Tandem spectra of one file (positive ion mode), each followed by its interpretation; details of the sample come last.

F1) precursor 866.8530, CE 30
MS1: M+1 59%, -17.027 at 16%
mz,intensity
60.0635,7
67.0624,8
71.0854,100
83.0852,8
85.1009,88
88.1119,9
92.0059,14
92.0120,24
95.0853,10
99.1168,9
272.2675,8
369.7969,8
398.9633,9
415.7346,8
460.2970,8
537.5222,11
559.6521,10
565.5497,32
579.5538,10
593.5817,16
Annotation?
Best ion formula, uncertain: C55H112NO5+. A better scan would help confirm this. Confidence 0.72. It comes off at 1766 s.
Fragment ions: 71.0854 = C5H11+; 83.0852 = C6H11+; 85.1009 = C6H13+; 95.0853 = C7H11+; 99.1168 = C7H15+; 537.5222 = C35H69O3+

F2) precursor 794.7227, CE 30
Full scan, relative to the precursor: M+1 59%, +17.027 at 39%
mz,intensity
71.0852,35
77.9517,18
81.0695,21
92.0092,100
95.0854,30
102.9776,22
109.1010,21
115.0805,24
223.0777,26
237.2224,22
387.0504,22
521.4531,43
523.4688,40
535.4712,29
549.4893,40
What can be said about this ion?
Ion formula C49H96NO6+; adduct and structure open. It comes off at 1772 s.

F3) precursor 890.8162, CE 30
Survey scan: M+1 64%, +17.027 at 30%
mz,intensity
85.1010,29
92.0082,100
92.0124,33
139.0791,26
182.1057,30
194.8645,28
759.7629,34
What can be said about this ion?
Best ion formula, uncertain: C56H108NO6+. Some main peaks are unassigned, so the spectrum may be mixed. It comes off at 1773 s.

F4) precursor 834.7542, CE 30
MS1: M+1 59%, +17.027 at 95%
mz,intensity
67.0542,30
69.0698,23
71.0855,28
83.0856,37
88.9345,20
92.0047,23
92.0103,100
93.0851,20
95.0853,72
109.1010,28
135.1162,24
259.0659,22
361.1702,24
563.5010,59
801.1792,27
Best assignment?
Best ion formula, uncertain: C52H100NO6+. It comes off at 1773 s.
Fragment ions: 67.0542 = C5H7+; 69.0698 = C5H9+; 71.0855 = C5H11+; 83.0856 = C6H11+; 95.0853 = C7H11+; 109.1010 = C8H13+; 135.1162 = C10H15+; 563.5010 = C36H67O4+

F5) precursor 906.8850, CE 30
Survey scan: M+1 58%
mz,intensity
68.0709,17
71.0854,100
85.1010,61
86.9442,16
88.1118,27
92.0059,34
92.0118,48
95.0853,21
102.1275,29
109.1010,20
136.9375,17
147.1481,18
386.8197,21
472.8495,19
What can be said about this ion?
Best ion formula, uncertain: C58H116NO5+. A better scan would help confirm this. Confidence 0.75. It comes off at 1773 s.
Fragment ions: 71.0854 = C5H11+; 85.1010 = C6H13+; 95.0853 = C7H11+; 109.1010 = C8H13+

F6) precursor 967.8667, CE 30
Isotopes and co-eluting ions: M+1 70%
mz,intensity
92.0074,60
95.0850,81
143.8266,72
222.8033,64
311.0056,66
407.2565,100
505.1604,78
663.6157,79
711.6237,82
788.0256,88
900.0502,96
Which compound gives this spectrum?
Ion formula C61H116NaO6+; adduct and structure open. Another ion of the same compound would help confirm this. It comes off at 1773 s.

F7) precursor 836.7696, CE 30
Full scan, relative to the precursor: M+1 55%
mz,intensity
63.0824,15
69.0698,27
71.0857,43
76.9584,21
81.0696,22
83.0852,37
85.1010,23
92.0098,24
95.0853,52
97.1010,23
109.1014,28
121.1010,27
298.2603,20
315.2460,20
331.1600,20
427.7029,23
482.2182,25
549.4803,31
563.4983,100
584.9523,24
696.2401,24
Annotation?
Ion formula C52H102NO6+; adduct and structure open. It comes off at 1789 s.

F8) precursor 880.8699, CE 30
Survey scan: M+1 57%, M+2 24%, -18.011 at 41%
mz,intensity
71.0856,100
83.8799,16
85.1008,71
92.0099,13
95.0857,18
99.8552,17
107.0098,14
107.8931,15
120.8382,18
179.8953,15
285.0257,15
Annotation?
Fragments with one fitting formula: 95.0857 C7H11+, 85.1008 C6H13+, 71.0856 C5H11+. It comes off at 1789 s.

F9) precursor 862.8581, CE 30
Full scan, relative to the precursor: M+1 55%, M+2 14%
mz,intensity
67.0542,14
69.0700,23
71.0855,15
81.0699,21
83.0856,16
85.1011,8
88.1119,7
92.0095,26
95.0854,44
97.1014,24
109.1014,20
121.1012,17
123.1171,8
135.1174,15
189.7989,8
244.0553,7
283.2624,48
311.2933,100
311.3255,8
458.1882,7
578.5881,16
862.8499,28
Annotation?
Best ion formula, uncertain: C56H112NO4+. Confidence 0.53. It comes off at 1790 s.
Candidates for C56H108O4 [M+NH4]+, with the chance of each: 38-[(Z)-octadec-9-enoyl]oxyoctatriacontanoic acid, CCCCCCCCC=CCCCCCCCC(=O)OCCCCCCCCCCCCCCCCCCCCCCCCCCCCCCCCCCCCCC(=O)O (0.24); 36-icos-11-enoyloxyhexatriacontanoic acid, CCCCCCCCC=CCCCCCCCCCC(=O)OCCCCCCCCCCCCCCCCCCCCCCCCCCCCCCCCCCCC(=O)O (0.07); 34-docos-13-enoyloxytetratriacontanoic acid, CCCCCCCCC=CCCCCCCCCCCCC(=O)OCCCCCCCCCCCCCCCCCCCCCCCCCCCCCCCCCC(=O)O (0.04); 32-tetracos-15-enoyloxydotriacontanoic acid, CCCCCCCCC=CCCCCCCCCCCCCCC(=O)OCCCCCCCCCCCCCCCCCCCCCCCCCCCCCCCC(=O)O (0.04); something else (0.61)
Fragment ions: 67.0542 = C5H7+; 69.0700 = C5H9+; 71.0855 = C5H11+; 81.0699 = C6H9+; 83.0856 = C6H11+; 85.1011 = C6H13+; 95.0854 = C7H11+; 97.1014 = C7H13+; 109.1014 = C8H13+; 121.1012 = C9H13+; 123.1171 = C9H15+; 135.1174 = C10H15+; 283.2624 = C18H35O2+; 311.2933 = C20H39O2+; 862.8499 = C56H112NO4+ precursor

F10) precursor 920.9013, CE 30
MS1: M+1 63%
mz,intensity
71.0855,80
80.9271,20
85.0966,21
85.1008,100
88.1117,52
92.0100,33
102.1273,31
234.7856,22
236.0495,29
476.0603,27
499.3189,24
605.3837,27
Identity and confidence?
Fragments with one fitting formula: 102.1273 C6H16N+, 88.1117 C5H14N+, 85.1008 C6H13+, 71.0855 C5H11+. It comes off at 1799 s.

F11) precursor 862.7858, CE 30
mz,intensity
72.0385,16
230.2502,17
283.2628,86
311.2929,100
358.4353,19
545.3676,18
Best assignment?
Best ion formula, uncertain: C54H104NO6+. Confidence 0.59. The spectrum may be mixed. It comes off at 1801 s.
Fragment ions: 283.2628 = C18H35O2+; 311.2929 = C20H39O2+

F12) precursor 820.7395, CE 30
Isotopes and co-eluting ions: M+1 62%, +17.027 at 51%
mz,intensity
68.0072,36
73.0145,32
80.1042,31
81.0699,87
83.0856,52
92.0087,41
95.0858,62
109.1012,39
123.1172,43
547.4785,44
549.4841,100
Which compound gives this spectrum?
Ion formula C51H98NO6+; adduct and structure open. Confidence 0.95. It comes off at 1816 s.
Fragment ions: 81.0699 = C6H9+; 83.0856 = C6H11+; 95.0858 = C7H11+; 109.1012 = C8H13+; 123.1172 = C9H15+

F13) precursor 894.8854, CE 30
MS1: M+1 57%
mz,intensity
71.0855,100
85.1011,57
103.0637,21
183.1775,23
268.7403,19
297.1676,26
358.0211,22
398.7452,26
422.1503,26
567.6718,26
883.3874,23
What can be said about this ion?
Fragments with one fitting formula: 85.1011 C6H13+, 71.0855 C5H11+. It comes off at 1816 s.

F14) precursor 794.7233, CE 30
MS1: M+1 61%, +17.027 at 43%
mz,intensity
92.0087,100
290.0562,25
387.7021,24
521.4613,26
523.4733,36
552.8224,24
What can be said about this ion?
Best ion formula, uncertain: C49H96NO6+. Some main peaks are unassigned, so the spectrum may be mixed. It comes off at 1817 s.

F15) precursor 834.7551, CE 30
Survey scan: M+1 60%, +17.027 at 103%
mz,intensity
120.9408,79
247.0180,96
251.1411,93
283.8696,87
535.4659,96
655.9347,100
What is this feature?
Best ion formula, uncertain: C52H100NO6+. Some main peaks are unassigned, so the spectrum may be mixed. It comes off at 1817 s.

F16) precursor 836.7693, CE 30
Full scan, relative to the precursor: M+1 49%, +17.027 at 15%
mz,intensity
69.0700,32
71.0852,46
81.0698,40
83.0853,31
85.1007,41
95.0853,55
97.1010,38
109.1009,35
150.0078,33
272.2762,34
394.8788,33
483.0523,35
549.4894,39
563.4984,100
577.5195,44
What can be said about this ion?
Ion formula C52H102NO6+; adduct and structure open. Class: Glycerolipids. Confidence 1.00. It comes off at 1827 s.
Fragment ions: 69.0700 = C5H9+; 71.0852 = C5H11+; 81.0698 = C6H9+; 83.0853 = C6H11+; 85.1007 = C6H13+; 95.0853 = C7H11+; 97.1010 = C7H13+; 109.1009 = C8H13+; 577.5195 = C37H69O4+

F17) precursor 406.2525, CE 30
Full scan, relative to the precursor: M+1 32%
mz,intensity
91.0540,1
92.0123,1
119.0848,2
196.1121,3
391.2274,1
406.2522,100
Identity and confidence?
Tentatively diAMS, CC(C)(c1ccccc1)c1ccc(Nc2ccc(C(C)(C)c3ccccc3)cc2)cc1 (C30H31N, [M+H]+). Class: Benzene and substituted derivatives. Confidence 0.68. It comes off at 1828 s.
Candidates for C30H31N [M+H]+, with the chance of each: diAMS, CC(C)(c1ccccc1)c1ccc(Nc2ccc(C(C)(C)c3ccccc3)cc2)cc1 (0.68); something else (0.32)
Fragment ions: 91.0540 = C7H7+; 119.0848 = C9H11+; 196.1121 = C14H14N+; 391.2274 = C29H29N+•; 406.2522 = C30H32N+ precursor

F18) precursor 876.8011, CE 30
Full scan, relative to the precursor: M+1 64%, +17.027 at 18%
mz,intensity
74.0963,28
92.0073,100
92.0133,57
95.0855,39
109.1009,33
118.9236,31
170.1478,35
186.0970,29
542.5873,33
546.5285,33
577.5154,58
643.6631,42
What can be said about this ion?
Best ion formula, uncertain: C55H106NO6+. It comes off at 1838 s.

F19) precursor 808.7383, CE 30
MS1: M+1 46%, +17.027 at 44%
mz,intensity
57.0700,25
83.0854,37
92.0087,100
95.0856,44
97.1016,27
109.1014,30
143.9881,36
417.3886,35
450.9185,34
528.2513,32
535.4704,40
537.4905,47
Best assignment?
Best ion formula, uncertain: C50H98NO6+. It comes off at 1866 s.

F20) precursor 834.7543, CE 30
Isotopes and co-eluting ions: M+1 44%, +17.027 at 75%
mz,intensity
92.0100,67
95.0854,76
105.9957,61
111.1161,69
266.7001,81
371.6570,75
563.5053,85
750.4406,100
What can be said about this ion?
Best ion formula, uncertain: C52H100NO6+. Some main peaks are unassigned, so the spectrum may be mixed. It comes off at 1866 s.

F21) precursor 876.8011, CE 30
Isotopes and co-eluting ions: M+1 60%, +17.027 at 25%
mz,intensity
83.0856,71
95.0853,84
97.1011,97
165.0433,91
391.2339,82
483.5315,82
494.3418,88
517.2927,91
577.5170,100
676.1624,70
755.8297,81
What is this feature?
Best ion formula, uncertain: C55H106NO6+. It comes off at 1889 s.

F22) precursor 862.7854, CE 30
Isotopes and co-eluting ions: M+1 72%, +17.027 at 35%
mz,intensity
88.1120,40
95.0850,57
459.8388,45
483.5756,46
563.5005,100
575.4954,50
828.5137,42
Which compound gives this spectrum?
Best ion formula, uncertain: C54H104NO6+. Class: Glycerolipids. Confidence 0.87. It comes off at 1889 s.
Fragment ions: 95.0850 = C7H11+; 563.5005 = C36H67O4+

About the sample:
Organism or sample type: Mus musculus
Mass spectrometer: Thermo Q Exactive Orbitrap
This injection: material: differentiated adipocytes (cultured cells); treatment: odd-chain fatty acid mix (FA 15:0, FA 17:0); strain: 3T3-L1; time: 96 h; genotype: wild type; dose: 100 uM
Study: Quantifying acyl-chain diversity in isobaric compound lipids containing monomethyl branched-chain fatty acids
